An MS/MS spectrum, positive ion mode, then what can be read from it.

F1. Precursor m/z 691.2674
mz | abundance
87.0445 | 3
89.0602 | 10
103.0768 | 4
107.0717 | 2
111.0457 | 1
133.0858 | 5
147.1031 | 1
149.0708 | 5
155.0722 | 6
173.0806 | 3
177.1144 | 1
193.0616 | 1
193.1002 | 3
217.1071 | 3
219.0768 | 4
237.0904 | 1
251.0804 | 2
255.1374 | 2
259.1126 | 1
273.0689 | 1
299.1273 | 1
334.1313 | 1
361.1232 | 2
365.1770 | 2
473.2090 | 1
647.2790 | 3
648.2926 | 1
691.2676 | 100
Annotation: Losses from the precursor: CO2 to 647.2790. Small ions: 89.0602 C4H9O2+, 87.0445 C4H7O2+. Often a marker: 89.0602 (polyethylene glycol unit); isomers are possible. Formula: undetermined. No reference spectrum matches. Retention 276 s.

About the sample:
Organism: Homo sapiens
MS platform: Q Exactive
Study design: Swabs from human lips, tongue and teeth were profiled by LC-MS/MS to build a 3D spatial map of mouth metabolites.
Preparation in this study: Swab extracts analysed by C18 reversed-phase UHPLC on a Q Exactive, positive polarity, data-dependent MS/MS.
Method: C18 RP-UHPLC, Q Exactive, positive mode
Material: mouth swab
Data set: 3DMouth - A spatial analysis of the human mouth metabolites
